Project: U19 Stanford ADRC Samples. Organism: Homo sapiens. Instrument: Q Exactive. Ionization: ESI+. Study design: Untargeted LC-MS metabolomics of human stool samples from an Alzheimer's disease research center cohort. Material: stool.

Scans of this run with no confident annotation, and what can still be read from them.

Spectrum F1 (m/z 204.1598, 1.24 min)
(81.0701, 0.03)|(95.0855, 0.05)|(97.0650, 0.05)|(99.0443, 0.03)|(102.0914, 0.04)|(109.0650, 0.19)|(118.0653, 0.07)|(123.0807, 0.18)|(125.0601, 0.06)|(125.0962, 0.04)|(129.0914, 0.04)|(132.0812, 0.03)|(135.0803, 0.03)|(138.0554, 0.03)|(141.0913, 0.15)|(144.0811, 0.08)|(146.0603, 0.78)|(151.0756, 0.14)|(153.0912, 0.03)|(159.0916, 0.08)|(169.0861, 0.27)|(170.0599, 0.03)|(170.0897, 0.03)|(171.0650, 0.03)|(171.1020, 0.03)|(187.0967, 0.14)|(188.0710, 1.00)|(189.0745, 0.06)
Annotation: Tentative composition C10H22NO3+. This spectrum alone may not be enough to confirm it. Much of the strong signal is not assigned to this ion.

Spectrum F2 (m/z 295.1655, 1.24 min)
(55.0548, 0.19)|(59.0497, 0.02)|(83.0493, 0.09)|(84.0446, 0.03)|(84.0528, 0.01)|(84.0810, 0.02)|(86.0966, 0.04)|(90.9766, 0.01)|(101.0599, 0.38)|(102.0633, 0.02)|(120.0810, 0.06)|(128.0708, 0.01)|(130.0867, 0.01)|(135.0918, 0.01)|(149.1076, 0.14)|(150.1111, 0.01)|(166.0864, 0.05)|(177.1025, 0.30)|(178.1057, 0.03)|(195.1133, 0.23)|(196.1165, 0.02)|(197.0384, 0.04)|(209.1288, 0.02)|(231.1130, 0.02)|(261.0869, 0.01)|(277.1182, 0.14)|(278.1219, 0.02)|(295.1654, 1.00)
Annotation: [M+H]+ of C15H22N2O4; a weak lead is H-Leu-Tyr-OH, CC(C)CC(N)C(=O)NC(Cc1ccc(O)cc1)C(=O)O or something close to it. This scan alone may not settle the call. Estimated probability 0.62.
Chance of each structure for C15H22N2O4 [M+H]+: Ile-Tyr, CCC(C)C(N)C(=O)NC(Cc1ccc(O)cc1)C(=O)O 6% | H-Leu-Tyr-OH, CC(C)CC(N)C(=O)NC(Cc1ccc(O)cc1)C(=O)O 4% | other 90%
Peak assignments: 295.1654 = C15H23N2O4+ (precursor) | 231.1130 = C13H15N2O2+ | 209.1288 = C11H17N2O2+ | 195.1133 = C10H15N2O2+ | 177.1025 = C10H13N2O+ | 166.0864 = C9H12NO2+ | 149.1076 = C9H13N2+ | 120.0810 = C8H10N+ | 101.0599 = C5H9O2+ | 86.0966 = C5H12N+ | 84.0810 = C5H10N+ | 84.0446 = C4H6NO+ | 83.0493 = C5H7O+ | 59.0497 = C3H7O+ | 55.0548 = C4H7+

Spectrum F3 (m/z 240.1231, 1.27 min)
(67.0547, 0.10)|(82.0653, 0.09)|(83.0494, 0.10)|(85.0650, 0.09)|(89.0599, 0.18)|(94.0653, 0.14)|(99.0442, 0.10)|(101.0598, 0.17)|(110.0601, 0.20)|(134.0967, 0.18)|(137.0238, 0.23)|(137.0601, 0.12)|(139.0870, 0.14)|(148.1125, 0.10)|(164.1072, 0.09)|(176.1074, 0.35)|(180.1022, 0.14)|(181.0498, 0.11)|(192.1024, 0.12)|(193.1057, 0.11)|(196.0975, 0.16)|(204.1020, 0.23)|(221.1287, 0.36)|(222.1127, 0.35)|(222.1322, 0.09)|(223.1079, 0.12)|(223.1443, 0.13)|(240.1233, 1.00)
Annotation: Ion formula C12H18NO4+; adduct and structure open. Estimated probability 0.95.
Peak assignments: 240.1233 = C12H18NO4+ (precursor) | 222.1127 = C12H16NO3+ | 204.1020 = C12H14NO2+ | 196.0975 = C10H14NO3+ | 192.1024 = C11H14NO2+ | 181.0498 = C9H9O4+ | 180.1022 = C10H14NO2+ | 176.1074 = C11H14NO+ | 164.1072 = C10H14NO+ | 148.1125 = C10H14N+ | 137.0601 = C8H9O2+ | 137.0238 = C7H5O3+ | 134.0967 = C9H12N+ | 110.0601 = C6H8NO+ | 101.0598 = C5H9O2+ | 99.0442 = C5H7O2+ | 94.0653 = C6H8N+ | 89.0599 = C4H9O2+ | 85.0650 = C5H9O+ | 83.0494 = C5H7O+ | 82.0653 = C5H8N+ | 67.0547 = C5H7+

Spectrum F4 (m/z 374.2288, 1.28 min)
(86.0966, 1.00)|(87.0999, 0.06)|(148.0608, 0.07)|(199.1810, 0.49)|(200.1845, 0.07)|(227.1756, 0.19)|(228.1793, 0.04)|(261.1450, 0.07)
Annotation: [M+H]+ of C17H31N3O6; a weak lead is Ile-Ile-Glu, CCC(C)C(N)C(=O)NC(C(=O)NC(CCC(=O)O)C(=O)O)C(C)CC or something close to it. Estimated probability 0.51.
Chance of each structure for C17H31N3O6 [M+H]+: Ile-Ile-Glu, CCC(C)C(N)C(=O)NC(C(=O)NC(CCC(=O)O)C(=O)O)C(C)CC 16% | Leu-Leu-Glu, CC(C)CC(N)C(=O)NC(CC(C)C)C(=O)NC(CCC(=O)O)C(=O)O 10% | Ile-Leu-Glu, CCC(C)C(N)C(=O)NC(CC(C)C)C(=O)NC(CCC(=O)O)C(=O)O 7% | Leu-Ile-Glu, CCC(C)C(NC(=O)C(N)CC(C)C)C(=O)NC(CCC(=O)O)C(=O)O 5% | other 62%
Peak assignments: 261.1450 = C11H21N2O5+ | 227.1756 = C12H23N2O2+ | 199.1810 = C11H23N2O+ | 148.0608 = C5H10NO4+ | 86.0966 = C5H12N+

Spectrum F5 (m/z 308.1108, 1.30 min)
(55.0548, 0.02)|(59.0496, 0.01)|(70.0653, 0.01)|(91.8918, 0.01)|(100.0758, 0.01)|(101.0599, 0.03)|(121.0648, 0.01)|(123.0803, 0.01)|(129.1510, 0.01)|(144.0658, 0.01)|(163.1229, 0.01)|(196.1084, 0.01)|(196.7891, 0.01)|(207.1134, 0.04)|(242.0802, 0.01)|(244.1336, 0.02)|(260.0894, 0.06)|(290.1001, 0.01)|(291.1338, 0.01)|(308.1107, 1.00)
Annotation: Tentative composition C13H19NNaO6+. Estimated probability 0.63.
Chance of each structure for C13H19NO6 [M+Na]+: O=C1CCC=CCNC(=O)C2(O)CC(O)C(O)C(C2)O1 12% | other 88%
Peak assignments: 308.1107 = C13H19NNaO6+ (precursor) | 290.1001 = C13H17NNaO5+ | 260.0894 = C12H15NNaO4+ | 144.0658 = C6H10NO3+ | 123.0803 = C8H11O+ | 121.0648 = C8H9O+ | 101.0599 = C5H9O2+ | 100.0758 = C5H10NO+ | 70.0653 = C4H8N+ | 59.0496 = C3H7O+ | 55.0548 = C4H7+

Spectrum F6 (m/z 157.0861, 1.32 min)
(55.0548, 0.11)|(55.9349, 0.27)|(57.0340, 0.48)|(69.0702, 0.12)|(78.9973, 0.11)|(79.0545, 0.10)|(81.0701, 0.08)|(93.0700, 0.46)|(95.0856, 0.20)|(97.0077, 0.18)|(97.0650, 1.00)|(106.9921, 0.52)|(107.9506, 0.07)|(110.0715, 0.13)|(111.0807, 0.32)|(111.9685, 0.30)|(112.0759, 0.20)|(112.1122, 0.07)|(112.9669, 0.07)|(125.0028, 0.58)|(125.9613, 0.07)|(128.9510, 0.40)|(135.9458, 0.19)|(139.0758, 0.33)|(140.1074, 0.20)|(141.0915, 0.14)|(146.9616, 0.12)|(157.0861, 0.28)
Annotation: Likely formula C8H12O3 ([M+H]+, ion C8H13O3+).

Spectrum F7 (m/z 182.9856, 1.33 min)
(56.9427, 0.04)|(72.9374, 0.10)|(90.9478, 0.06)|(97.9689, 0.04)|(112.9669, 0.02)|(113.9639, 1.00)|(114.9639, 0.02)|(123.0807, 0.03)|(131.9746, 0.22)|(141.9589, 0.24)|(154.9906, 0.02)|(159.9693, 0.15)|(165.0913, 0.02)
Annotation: Likely inorganic or metal-containing ion. Estimated probability 0.80.

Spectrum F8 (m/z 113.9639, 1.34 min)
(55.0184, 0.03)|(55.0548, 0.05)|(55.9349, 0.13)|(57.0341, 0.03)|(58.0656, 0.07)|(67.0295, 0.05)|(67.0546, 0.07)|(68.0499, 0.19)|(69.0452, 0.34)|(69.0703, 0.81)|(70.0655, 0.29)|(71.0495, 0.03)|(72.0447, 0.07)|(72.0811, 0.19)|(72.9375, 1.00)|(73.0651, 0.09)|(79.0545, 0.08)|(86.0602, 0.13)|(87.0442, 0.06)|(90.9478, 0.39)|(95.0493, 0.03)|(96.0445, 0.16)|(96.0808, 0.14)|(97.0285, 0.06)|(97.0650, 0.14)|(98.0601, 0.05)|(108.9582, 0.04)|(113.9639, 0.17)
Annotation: Reads as iron adduct ion (FeC2H4NO+). Estimated probability 0.97.

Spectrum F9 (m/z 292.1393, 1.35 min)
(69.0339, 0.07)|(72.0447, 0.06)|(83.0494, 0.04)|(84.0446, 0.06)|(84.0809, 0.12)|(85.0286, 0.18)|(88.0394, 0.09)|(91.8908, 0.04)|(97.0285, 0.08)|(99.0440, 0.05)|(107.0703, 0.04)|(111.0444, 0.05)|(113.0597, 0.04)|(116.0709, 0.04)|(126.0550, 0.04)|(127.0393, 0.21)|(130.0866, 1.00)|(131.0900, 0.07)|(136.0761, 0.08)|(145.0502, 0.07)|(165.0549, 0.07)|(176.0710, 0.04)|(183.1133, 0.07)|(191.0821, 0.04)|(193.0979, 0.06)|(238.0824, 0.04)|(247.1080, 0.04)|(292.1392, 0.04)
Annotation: Likely formula C12H21NO7 ([M+H]+, ion C12H22NO7+). Estimated probability 0.84.
Peak assignments: 292.1392 = C12H22NO7+ (precursor) | 165.0549 = C9H9O3+ | 145.0502 = C6H9O4+ | 136.0761 = C8H10NO+ | 130.0866 = C6H12NO2+ | 127.0393 = C6H7O3+ | 111.0444 = C6H7O2+ | 99.0440 = C5H7O2+ | 97.0285 = C5H5O2+ | 88.0394 = C3H6NO2+ | 85.0286 = C4H5O2+ | 84.0809 = C5H10N+ | 84.0446 = C4H6NO+ | 72.0447 = C3H6NO+ | 69.0339 = C4H5O+

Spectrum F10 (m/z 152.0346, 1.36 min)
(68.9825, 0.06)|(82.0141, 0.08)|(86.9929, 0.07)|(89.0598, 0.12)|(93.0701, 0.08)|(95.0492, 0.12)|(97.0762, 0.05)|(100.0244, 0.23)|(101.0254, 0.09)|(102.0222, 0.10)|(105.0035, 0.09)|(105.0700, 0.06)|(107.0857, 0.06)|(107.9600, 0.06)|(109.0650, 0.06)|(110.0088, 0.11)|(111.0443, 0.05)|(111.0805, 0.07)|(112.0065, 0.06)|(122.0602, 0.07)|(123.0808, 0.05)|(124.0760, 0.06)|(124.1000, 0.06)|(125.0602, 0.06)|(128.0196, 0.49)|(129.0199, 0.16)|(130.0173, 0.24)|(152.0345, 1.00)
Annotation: Low-mass fragments fit 89.0598 C4H9O2+.

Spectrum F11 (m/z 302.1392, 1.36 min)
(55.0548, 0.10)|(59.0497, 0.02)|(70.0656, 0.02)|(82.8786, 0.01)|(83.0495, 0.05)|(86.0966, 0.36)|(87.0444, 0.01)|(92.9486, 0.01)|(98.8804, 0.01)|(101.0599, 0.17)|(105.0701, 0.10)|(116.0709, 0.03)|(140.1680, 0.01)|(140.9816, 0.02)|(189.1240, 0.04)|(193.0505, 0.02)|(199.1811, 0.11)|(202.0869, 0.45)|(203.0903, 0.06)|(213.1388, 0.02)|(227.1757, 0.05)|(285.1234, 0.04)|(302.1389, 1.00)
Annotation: Tentative composition C17H20NO4+. This scan alone may not settle the call. Estimated probability 0.82.
Peak assignments: 302.1389 = C17H20NO4+ (precursor) | 202.0869 = C12H12NO2+ | 116.0709 = C5H10NO2+ | 105.0701 = C8H9+ | 101.0599 = C5H9O2+ | 86.0966 = C5H12N+ | 83.0495 = C5H7O+ | 59.0497 = C3H7O+ | 55.0548 = C4H7+

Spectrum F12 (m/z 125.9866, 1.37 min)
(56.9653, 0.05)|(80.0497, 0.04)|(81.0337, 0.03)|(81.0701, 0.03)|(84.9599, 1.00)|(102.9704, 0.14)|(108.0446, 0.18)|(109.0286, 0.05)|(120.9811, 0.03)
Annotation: Reads as calcium adduct ion (CaC3H4NO2+). Estimated probability 0.65.

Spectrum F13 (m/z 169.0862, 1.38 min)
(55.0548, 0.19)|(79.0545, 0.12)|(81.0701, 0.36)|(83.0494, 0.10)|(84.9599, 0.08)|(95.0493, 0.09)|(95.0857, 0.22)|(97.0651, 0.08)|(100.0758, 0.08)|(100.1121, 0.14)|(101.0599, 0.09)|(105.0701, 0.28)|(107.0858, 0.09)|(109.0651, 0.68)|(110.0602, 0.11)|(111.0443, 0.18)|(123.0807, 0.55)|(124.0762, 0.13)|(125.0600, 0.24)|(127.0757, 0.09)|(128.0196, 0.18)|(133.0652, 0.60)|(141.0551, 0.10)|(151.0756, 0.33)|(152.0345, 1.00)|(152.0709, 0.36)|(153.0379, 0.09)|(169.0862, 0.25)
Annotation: Likely formula C9H12O3 ([M+H]+, ion C9H13O3+). Estimated probability 0.94.
Peak assignments: 169.0862 = C9H13O3+ (precursor) | 151.0756 = C9H11O2+ | 141.0551 = C7H9O3+ | 133.0652 = C9H9O+ | 127.0757 = C7H11O2+ | 125.0600 = C7H9O2+ | 123.0807 = C8H11O+ | 111.0443 = C6H7O2+ | 109.0651 = C7H9O+ | 107.0858 = C8H11+ | 105.0701 = C8H9+ | 101.0599 = C5H9O2+ | 97.0651 = C6H9O+ | 95.0857 = C7H11+ | 95.0493 = C6H7O+ | 83.0494 = C5H7O+ | 81.0701 = C6H9+ | 79.0545 = C6H7+ | 55.0548 = C4H7+

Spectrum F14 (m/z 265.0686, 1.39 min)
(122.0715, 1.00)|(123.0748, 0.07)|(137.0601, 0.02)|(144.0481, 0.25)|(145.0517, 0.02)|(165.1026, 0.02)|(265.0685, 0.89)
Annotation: Ion formula C11H14NaO6+; adduct and structure open. This ion alone may not settle the call.

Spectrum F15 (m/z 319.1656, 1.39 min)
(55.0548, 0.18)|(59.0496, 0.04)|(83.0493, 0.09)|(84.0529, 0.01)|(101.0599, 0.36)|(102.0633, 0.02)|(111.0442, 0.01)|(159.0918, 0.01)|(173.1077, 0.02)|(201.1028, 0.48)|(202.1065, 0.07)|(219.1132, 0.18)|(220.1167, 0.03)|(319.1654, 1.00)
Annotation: Tentative composition C17H23N2O4+. This ion alone may not settle the call. Estimated probability 0.76.
Peak assignments: 319.1654 = C17H23N2O4+ (precursor) | 219.1132 = C12H15N2O2+ | 201.1028 = C12H13N2O+ | 101.0599 = C5H9O2+ | 83.0493 = C5H7O+ | 59.0496 = C3H7O+ | 55.0548 = C4H7+

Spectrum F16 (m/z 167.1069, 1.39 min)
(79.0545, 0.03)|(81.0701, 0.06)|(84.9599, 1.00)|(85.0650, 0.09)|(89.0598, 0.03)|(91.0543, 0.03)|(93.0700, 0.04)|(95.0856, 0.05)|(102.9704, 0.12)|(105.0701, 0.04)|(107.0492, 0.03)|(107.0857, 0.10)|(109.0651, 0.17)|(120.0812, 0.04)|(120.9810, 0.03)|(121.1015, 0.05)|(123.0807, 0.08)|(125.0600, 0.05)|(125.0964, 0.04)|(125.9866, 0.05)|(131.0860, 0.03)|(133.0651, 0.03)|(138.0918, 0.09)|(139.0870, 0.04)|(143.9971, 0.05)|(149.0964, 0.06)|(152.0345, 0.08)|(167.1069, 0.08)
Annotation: Likely formula C10H14O2 ([M+H]+, ion C10H15O2+). Much of the strong signal is not assigned to this ion.

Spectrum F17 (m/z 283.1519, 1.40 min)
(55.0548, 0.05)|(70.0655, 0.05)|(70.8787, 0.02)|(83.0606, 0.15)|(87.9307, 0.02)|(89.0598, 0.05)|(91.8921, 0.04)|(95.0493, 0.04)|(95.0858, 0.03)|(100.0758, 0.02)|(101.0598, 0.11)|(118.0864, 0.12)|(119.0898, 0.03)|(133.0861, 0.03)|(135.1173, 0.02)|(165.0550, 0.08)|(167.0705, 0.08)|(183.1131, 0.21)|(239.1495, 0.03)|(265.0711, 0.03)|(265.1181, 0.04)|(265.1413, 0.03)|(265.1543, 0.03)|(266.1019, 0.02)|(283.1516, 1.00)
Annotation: Precursor loses H2O to 265.1413. Formula candidates: C11H19N6O3+ 0.75. If right, neutral C11H18N6O3, [M+H]+. If C11H19N6O3+: main product ions: 265.1413 C11H17N6O2+, 183.1131 C9H15N2O2+, 118.0864 C5H12NO2+, 101.0598 C5H9O2+, 100.0758 C5H10NO+, 95.0858 C7H11+, 95.0493 C6H7O+, 83.0606 C4H7N2+, 70.0655 C4H8N+, 55.0548 C4H7+.

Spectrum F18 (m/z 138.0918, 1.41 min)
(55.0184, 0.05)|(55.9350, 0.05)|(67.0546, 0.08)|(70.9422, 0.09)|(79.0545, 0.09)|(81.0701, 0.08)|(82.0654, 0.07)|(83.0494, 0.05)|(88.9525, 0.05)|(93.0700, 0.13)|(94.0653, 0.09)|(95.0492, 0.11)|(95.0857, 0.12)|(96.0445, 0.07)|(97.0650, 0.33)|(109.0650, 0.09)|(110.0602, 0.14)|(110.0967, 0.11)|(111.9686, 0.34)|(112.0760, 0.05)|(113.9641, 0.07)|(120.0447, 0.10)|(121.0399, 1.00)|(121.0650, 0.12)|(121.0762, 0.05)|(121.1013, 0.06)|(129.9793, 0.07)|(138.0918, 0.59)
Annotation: Tentative composition C8H12NO+.

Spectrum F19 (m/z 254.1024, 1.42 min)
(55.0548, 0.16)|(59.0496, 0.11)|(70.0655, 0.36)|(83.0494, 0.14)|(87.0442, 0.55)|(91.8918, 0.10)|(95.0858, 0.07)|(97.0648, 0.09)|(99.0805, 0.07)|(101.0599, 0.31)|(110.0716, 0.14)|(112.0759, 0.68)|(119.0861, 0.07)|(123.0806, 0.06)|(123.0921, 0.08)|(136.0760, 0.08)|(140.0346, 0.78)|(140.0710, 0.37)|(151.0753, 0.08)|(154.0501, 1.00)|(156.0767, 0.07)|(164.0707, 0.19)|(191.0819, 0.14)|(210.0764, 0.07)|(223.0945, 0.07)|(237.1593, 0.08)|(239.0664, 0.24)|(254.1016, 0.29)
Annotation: Likely formula C12H15NO5 ([M+H]+, ion C12H16NO5+). Estimated probability 0.79.
Peak assignments: 254.1016 = C12H16NO5+ (precursor) | 210.0764 = C10H12NO4+ | 164.0707 = C9H10NO2+ | 154.0501 = C7H8NO3+ | 151.0753 = C9H11O2+ | 140.0710 = C7H10NO2+ | 140.0346 = C6H6NO3+ | 136.0760 = C8H10NO+ | 123.0806 = C8H11O+ | 119.0861 = C9H11+ | 112.0759 = C6H10NO+ | 101.0599 = C5H9O2+ | 99.0805 = C6H11O+ | 97.0648 = C6H9O+ | 95.0858 = C7H11+ | 87.0442 = C4H7O2+ | 83.0494 = C5H7O+ | 70.0655 = C4H8N+ | 59.0496 = C3H7O+ | 55.0548 = C4H7+
